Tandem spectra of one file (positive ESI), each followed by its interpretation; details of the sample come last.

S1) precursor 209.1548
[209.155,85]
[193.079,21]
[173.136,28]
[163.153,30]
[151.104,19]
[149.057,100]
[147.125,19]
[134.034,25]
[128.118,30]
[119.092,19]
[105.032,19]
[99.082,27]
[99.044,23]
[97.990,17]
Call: Best ion formula, uncertain: C13H21O2+. This scan alone may not settle the call. Elutes at 2.8 min.

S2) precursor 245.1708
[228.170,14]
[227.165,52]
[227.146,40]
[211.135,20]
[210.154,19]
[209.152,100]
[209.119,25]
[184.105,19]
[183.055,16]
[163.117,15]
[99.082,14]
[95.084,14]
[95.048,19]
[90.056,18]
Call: Best ion formula, uncertain: C13H25O4+. This ion alone may not settle the call. Elutes at 2.8 min.

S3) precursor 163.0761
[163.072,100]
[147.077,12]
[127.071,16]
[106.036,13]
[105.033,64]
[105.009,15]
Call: Ranked ion formulas (unconfirmed): C10H11O2+, score 0.10. Elutes at 2.8 min.

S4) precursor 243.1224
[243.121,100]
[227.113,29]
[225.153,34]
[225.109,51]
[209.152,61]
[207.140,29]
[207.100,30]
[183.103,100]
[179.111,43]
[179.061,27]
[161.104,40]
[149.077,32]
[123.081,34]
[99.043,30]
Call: Best ion formula, uncertain: C12H19O5+. Much of the strong signal is not assigned to this ion. Elutes at 2.8 min.

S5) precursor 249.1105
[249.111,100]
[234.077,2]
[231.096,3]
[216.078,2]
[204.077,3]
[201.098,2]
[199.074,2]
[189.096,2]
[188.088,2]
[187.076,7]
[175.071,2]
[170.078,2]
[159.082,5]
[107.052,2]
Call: Best ion formula, uncertain: C14H17O4+. Elutes at 2.8 min.

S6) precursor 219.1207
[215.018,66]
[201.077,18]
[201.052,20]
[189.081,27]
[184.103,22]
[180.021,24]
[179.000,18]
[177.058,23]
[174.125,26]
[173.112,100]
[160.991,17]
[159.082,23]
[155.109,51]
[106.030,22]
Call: Composition C10H19O5+; not identified further. This scan alone may not settle the call. Much of the strong signal is not assigned to this ion. Elutes at 2.8 min.

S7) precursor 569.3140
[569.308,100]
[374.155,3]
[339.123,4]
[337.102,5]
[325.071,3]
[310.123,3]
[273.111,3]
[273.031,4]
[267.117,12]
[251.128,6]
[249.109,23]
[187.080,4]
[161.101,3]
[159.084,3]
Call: Composition C24H50NaO13+; not identified further. This ion alone may not settle the call. Elutes at 2.9 min.

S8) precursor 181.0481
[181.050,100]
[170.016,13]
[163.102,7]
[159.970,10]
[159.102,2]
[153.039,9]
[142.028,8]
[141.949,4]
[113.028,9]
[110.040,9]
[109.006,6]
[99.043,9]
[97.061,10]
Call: Best ion formula, uncertain: C9H9O4+. This scan alone may not settle the call. Elutes at 2.9 min.

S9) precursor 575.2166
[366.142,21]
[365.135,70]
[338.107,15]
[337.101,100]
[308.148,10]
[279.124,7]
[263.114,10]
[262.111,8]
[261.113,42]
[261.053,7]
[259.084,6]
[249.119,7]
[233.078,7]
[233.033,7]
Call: Best ion formula, uncertain: C31H36NaO9+. This scan alone may not settle the call. (p = 0.70). Elutes at 2.9 min.
Peaks: 259.084 C11H15O7+; 261.113 C15H17O4+; 263.114 C11H19O7+; 279.124 C15H19O5+; 337.101 C18H18NaO5+

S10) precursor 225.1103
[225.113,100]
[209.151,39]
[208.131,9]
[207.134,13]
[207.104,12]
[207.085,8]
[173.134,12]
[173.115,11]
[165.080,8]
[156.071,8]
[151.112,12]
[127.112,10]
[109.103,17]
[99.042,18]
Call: Neutral losses: C2H2O3 to 151.112. Fragments with one fitting formula: 109.103 C8H13+. Elutes at 2.9 min.

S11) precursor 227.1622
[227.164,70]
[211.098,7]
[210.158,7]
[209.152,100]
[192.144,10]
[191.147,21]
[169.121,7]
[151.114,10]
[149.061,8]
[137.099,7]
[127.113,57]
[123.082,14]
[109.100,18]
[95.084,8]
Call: Ion C13H23O3+, likely [M+H]+ of C13H22O3; structure open. This scan alone may not settle the call. (p = 0.92). Elutes at 2.9 min.
Peaks: 95.084 C7H11+; 109.100 C8H13+; 123.082 C8H11O+; 127.113 C8H15O+; 169.121 C10H17O2+; 209.152 C13H21O2+; 227.164 precursor
Structure candidates for C13H22O3 [M+H]+, most likely first: 6,6-dimethyl-2,5,10-undecanetrione, CC(=O)CCCC(C)(C)C(=O)CCC(C)=O 0.22; something else 0.78

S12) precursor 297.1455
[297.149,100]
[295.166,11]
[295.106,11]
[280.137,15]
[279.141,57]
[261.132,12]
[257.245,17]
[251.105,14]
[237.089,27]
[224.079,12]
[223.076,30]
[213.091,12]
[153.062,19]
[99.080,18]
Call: Best ion formula, uncertain: C19H21O3+. This scan alone may not settle the call. Elutes at 2.9 min.

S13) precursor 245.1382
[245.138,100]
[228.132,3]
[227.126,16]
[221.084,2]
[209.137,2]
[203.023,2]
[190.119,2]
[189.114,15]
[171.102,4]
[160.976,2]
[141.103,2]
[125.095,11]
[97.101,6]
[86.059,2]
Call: Composition C12H21O5+; not identified further. (p = 0.96). Elutes at 3.0 min.
Peaks: 97.101 C7H13+; 125.095 C8H13O+; 171.102 C9H15O3+; 189.114 C9H17O4+; 227.126 C12H19O4+; 245.138 precursor

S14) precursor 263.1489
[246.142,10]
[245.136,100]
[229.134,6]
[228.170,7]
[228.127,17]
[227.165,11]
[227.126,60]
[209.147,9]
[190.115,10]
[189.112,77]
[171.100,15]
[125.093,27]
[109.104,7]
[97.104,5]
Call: Ion C12H23O6+, likely [M+H]+ of C12H22O6; structure open. This scan alone may not settle the call. (p = 0.71). Elutes at 3.0 min.
Peaks: 171.100 C9H15O3+; 189.112 C9H17O4+; 227.126 C12H19O4+; 245.136 C12H21O5+

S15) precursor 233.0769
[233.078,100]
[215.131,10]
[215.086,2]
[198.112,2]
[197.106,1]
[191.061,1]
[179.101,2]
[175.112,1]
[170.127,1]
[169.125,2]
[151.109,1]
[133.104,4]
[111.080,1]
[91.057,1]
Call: Best ion formula, uncertain: C11H14NaO4+. This ion alone may not settle the call. Elutes at 3.0 min.

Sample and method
Source given for the study: environmental samples
Mass spectrometer: maXis
Material: soil swab near human cadaver
Setting: temperate forest facility
Treatment: cadaver decomposition
Method: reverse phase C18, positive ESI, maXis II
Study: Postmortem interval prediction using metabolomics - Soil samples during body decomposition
